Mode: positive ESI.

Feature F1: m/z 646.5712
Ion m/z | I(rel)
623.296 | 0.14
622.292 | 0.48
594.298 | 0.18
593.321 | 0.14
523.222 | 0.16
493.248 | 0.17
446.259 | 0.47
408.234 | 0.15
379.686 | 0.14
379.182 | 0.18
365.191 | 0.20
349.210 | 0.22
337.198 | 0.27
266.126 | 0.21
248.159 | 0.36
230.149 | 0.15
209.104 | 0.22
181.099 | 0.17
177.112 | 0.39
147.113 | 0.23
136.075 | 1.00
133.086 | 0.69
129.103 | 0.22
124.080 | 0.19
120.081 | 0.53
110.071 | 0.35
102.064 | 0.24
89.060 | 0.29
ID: Fragments with one fitting formula: 129.103 C6H13N2O+, 120.081 C8H10N+, 89.060 C4H9O2+. RT 4.1 min.

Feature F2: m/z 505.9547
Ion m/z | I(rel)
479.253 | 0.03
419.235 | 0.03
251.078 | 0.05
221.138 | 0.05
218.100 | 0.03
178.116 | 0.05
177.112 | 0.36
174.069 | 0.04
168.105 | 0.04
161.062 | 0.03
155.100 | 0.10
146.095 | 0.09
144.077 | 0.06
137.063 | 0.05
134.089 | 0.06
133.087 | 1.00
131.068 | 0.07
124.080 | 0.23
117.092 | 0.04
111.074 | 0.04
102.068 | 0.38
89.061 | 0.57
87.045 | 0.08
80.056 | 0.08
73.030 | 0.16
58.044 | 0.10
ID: Fragments with one fitting formula: 89.061 C4H9O2+, 87.045 C4H7O2+. RT 4.2 min.

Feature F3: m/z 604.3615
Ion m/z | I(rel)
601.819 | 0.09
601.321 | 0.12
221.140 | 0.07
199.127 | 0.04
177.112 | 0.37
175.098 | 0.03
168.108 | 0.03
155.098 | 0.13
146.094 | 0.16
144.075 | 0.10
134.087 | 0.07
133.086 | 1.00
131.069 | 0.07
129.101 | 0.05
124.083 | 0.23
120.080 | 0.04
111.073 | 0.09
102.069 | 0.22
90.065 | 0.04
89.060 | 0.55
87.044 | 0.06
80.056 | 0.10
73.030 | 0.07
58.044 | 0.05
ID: Fragments with one fitting formula: 89.060 C4H9O2+, 87.044 C4H7O2+. RT 4.0 min.

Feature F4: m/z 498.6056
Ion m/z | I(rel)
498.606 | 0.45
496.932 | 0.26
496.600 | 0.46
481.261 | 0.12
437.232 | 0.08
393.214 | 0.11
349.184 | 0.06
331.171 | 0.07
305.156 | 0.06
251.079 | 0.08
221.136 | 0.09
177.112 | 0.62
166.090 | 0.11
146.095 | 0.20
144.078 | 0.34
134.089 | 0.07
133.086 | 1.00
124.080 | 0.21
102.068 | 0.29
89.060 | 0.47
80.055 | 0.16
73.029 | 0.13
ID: Fragments with one fitting formula: 89.060 C4H9O2+, 73.029 C3H5O2+. RT 4.2 min.

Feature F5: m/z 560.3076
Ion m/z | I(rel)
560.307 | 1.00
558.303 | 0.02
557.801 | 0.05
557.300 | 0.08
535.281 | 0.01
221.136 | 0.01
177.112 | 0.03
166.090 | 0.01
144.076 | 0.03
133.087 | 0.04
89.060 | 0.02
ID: Fragments with one fitting formula: 89.060 C4H9O2+. RT 3.9 min.

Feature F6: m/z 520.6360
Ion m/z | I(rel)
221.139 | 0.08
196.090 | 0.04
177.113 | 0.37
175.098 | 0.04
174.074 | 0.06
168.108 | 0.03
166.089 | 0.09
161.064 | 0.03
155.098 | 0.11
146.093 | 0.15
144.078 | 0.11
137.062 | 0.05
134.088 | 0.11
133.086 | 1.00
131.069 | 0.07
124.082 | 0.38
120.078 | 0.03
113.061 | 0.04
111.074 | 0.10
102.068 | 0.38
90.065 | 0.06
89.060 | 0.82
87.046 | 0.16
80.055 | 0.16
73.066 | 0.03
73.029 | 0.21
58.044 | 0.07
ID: Fragments with one fitting formula: 89.060 C4H9O2+, 73.029 C3H5O2+. RT 4.3 min.

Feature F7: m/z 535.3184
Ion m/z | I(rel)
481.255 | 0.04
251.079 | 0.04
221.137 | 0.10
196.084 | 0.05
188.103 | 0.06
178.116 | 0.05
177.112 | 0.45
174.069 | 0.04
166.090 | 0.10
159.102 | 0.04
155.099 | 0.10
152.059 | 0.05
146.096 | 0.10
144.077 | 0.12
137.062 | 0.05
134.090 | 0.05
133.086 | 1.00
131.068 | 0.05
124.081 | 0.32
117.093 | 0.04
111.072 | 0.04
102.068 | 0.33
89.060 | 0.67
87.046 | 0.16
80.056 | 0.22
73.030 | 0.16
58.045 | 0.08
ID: Fragments with one fitting formula: 89.060 C4H9O2+. RT 4.3 min.

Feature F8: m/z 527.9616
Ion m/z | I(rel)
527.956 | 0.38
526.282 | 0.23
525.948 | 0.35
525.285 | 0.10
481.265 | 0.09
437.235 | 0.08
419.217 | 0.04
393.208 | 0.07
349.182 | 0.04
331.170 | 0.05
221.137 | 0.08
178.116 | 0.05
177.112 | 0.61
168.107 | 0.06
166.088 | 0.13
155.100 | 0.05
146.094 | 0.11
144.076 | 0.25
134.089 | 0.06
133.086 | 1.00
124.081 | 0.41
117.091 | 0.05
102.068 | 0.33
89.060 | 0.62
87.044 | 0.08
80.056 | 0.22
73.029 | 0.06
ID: Fragments with one fitting formula: 89.060 C4H9O2+, 87.044 C4H7O2+, 73.029 C3H5O2+. RT 4.3 min.

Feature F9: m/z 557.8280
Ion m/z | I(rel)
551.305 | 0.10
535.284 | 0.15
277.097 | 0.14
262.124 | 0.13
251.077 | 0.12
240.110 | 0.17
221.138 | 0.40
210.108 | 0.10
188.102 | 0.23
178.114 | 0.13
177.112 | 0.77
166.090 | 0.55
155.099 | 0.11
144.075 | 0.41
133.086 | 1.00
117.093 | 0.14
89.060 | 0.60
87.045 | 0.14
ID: Fragments with one fitting formula: 89.060 C4H9O2+, 87.045 C4H7O2+. RT 3.9 min.

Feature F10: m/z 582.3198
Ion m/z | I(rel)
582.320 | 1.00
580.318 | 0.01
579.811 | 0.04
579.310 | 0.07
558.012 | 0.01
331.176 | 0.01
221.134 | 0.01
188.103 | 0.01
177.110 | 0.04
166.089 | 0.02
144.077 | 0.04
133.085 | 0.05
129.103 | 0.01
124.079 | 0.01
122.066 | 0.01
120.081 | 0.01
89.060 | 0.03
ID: Fragments with one fitting formula: 129.103 C6H13N2O+, 120.081 C8H10N+, 89.060 C4H9O2+. RT 4.0 min.

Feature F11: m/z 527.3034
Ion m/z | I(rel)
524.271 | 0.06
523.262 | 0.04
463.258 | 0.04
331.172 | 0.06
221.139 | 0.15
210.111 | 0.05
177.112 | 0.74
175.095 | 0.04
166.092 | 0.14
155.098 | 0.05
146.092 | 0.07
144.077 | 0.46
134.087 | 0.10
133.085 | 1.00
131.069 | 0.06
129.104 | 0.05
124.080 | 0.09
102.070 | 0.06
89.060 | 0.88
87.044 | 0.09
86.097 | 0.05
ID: Fragments with one fitting formula: 89.060 C4H9O2+, 87.044 C4H7O2+. RT 3.9 min.

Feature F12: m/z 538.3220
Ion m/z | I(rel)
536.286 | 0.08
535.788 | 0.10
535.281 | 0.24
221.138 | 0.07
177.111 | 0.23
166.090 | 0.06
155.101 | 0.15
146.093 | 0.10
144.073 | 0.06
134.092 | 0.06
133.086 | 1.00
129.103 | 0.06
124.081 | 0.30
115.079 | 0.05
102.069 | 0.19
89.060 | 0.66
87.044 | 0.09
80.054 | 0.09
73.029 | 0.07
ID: Fragments with one fitting formula: 129.103 C6H13N2O+, 89.060 C4H9O2+, 87.044 C4H7O2+, 73.029 C3H5O2+. RT 3.9 min.

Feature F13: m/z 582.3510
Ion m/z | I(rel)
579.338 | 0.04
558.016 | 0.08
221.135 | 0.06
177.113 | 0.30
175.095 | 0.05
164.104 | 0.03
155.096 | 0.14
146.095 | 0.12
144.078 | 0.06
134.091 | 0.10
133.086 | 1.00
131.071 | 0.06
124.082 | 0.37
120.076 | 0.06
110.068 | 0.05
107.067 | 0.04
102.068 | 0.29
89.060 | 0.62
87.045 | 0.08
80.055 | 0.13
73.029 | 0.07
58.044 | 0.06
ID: Fragments with one fitting formula: 89.060 C4H9O2+, 87.045 C4H7O2+, 73.029 C3H5O2+. RT 4.0 min.

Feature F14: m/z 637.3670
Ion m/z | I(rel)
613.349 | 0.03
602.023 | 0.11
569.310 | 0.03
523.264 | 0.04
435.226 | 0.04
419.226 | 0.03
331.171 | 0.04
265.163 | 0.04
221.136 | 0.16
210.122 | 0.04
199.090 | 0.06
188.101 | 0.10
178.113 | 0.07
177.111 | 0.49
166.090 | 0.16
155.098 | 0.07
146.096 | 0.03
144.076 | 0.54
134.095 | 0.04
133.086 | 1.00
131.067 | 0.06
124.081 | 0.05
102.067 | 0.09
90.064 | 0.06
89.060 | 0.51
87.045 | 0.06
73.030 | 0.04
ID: Fragments with one fitting formula: 89.060 C4H9O2+, 87.045 C4H7O2+. RT 4.1 min.

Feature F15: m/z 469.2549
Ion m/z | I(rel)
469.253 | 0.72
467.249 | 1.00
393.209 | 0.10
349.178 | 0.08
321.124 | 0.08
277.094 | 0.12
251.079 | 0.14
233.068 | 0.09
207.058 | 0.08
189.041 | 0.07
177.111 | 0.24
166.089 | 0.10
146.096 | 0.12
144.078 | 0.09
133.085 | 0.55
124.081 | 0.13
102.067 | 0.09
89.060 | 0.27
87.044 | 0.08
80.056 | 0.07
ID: Fragments with one fitting formula: 89.060 C4H9O2+, 87.044 C4H7O2+. RT 4.1 min.

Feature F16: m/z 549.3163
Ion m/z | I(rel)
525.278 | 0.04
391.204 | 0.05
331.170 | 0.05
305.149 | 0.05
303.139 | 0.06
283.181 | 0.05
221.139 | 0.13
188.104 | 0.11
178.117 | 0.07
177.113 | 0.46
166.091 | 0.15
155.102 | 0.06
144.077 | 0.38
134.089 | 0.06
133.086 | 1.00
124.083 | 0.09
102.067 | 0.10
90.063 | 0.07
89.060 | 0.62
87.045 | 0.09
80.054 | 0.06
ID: Fragments with one fitting formula: 89.060 C4H9O2+, 87.045 C4H7O2+. RT 3.9 min.

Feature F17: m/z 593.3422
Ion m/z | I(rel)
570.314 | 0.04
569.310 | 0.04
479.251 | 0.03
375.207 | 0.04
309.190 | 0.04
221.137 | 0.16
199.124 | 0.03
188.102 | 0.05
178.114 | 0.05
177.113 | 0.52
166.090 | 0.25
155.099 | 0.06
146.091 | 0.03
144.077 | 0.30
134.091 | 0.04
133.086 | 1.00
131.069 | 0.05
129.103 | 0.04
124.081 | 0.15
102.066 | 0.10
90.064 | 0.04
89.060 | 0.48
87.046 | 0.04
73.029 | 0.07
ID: Fragments with one fitting formula: 89.060 C4H9O2+, 73.029 C3H5O2+. RT 4.0 min.

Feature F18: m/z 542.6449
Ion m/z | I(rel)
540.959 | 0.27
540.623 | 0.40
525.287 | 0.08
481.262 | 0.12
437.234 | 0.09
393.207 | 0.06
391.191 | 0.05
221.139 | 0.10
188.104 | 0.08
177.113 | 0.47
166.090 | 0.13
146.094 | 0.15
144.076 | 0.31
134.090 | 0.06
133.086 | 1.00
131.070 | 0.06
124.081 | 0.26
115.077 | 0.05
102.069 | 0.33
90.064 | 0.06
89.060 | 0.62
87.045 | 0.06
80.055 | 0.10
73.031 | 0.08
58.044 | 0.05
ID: Fragments with one fitting formula: 89.060 C4H9O2+, 87.045 C4H7O2+. RT 4.3 min.

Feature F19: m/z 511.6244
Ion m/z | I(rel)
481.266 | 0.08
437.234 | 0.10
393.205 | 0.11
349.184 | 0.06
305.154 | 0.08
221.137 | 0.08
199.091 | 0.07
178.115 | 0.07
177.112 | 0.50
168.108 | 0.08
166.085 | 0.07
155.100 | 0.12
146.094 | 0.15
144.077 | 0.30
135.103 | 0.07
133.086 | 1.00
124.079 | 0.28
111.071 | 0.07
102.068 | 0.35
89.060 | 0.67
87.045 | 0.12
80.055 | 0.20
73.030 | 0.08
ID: Fragments with one fitting formula: 89.060 C4H9O2+, 87.045 C4H7O2+. RT 4.2 min.

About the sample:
Organism or sample type: Homo sapiens
MS platform: impact
Sample: clinical group: inflammatory bowel disease; material: intestinal biopsy
